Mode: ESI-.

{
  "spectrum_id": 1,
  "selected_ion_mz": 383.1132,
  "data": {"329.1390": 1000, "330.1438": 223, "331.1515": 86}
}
Ion formula probably C21H19O7-. Some main peaks are unassigned, so the spectrum may be mixed.

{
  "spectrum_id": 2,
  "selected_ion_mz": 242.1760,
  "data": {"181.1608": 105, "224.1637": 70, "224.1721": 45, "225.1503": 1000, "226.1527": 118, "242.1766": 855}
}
Ion formula probably C13H24NO3-. This spectrum alone may not be enough to confirm it. CE 50.
Peaks: 225.1503 C13H21O3- | 242.1766 C13H24NO3- precursor
Structure candidates for C13H25NO3 [M-H]-, most likely first: 13-amino-13-oxotridecanoic acid, NC(=O)CCCCCCCCCCCC(=O)O (in silico) (12%) | other (88%)

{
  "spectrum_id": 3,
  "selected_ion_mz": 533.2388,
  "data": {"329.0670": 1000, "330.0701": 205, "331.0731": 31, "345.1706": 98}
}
Composition C28H37O10-; not identified further. This scan alone may not settle the call.
Peaks: 329.0670 C17H13O7- | 345.1706 C20H25O5-

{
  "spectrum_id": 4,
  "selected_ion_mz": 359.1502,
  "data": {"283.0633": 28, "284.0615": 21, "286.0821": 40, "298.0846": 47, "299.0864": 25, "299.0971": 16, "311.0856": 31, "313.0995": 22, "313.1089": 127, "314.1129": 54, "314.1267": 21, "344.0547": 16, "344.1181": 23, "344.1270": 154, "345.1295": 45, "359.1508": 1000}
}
[M-H]- of C20H24O6; a weak lead is Isolariciresinol, COc1cc(C2c3cc(O)c(OC)cc3CC(CO)C2CO)ccc1O or something close to it. CE 50.

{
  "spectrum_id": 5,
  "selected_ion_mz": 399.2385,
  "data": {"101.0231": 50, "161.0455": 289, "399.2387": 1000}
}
Composition C21H35O7-; not identified further. May be an in-source fragment. CE 50.
Peaks: 161.0455 C6H9O5- | 399.2387 C21H35O7- precursor

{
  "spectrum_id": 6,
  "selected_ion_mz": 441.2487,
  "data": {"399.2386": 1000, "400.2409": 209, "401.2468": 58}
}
Ion formula probably C23H37O8-.
Peaks: 399.2386 C21H35O7-

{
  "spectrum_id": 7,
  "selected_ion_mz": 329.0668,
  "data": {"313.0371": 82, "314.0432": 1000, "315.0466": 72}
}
C17H13O7-; most likely C17H14O7 as [M-H]-. No structure assigned. Class: Flavonoids.
Peaks: 314.0432 C16H10O7-•

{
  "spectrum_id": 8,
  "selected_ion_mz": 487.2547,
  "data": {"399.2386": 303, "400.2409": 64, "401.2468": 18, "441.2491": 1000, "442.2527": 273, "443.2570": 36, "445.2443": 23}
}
Ion formula probably C24H39O10-.
Peaks: 399.2386 C21H35O7- | 441.2491 C23H37O8-

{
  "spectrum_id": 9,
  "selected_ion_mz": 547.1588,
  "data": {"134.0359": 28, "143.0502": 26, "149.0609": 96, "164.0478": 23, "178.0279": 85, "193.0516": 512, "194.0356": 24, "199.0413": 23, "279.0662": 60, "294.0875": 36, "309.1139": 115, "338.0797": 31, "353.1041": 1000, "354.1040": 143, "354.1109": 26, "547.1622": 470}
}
Ranked ion formulas (unconfirmed): C17H33N4O12P2- (score 0.12, explains 100%). CE 50.

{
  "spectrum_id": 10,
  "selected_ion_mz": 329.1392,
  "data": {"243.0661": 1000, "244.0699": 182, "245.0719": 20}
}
C19H21O5-; most likely C19H22O5 as [M-H]-. No structure assigned.
Peaks: 243.0661 C14H11O4-

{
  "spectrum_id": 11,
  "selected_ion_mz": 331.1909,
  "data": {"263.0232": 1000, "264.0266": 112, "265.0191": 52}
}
Ion formula probably C20H27O4-. This scan alone may not settle the call. Some main peaks are unassigned, so the spectrum may be mixed.

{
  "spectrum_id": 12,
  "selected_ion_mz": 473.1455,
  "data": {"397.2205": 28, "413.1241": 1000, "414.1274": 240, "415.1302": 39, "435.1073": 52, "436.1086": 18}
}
Ion formula probably C24H25O10-.
Peaks: 413.1241 C22H21O8-

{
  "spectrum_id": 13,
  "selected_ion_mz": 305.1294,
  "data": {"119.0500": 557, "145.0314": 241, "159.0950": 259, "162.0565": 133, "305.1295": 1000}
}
[M-H]- of C19H18N2O2; a weak lead is O=C(C=Cc1ccc(O)cc1)NCCc1c[nH]c2ccccc12 or something close to it. Class: Indoles and derivatives. CE 50.
Peaks: 119.0500 C8H7O- | 162.0565 C9H8NO2- | 305.1295 C19H17N2O2- precursor
Structure candidates for C19H18N2O2 [M-H]-, most likely first: O=C(C=Cc1ccc(O)cc1)NCCc1c[nH]c2ccccc12 (37%) | O=C(C=Cc1ccc(O)cc1)NCCc1cc2ccccc2[nH]1 (10%) | O=C(C=Cc1cccc(O)c1)NCCc1c[nH]c2ccccc12 (3%) | other (50%)

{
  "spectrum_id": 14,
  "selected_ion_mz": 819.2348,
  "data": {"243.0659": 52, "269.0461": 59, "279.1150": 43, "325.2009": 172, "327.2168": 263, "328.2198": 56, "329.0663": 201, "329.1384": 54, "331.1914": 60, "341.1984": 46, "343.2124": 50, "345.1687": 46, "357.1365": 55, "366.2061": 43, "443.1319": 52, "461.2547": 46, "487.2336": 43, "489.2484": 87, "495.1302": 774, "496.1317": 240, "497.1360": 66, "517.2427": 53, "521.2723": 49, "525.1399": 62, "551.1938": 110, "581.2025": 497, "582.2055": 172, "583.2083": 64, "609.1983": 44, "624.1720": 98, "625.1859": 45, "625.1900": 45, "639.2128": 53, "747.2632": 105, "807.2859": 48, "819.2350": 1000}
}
Ion formula probably C38H43O20-.
Peaks: 243.0659 C14H11O4- | 269.0461 C15H9O5- | 327.2168 C18H31O5- | 329.0663 C17H13O7- | 331.1914 C20H27O4- | 343.2124 C18H31O6- | 461.2547 C26H37O7- | 487.2336 C27H35O8- | 489.2484 C27H37O8- | 495.1302 C26H23O10- | 525.1399 C27H25O11- | 551.1938 C30H31O10- | 581.2025 C31H33O11- | 609.1983 C32H33O12- | 819.2350 C38H43O20- precursor

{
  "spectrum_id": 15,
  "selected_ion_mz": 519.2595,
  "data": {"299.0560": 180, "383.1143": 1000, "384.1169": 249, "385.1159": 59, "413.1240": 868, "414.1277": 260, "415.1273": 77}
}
Composition C28H39O9-; not identified further. This scan alone may not settle the call. Some main peaks are unassigned, so the spectrum may be mixed.

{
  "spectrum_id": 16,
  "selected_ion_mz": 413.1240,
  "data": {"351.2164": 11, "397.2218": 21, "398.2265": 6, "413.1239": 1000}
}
Ion formula probably C22H21O8-. Another ion of the same compound would help confirm this.
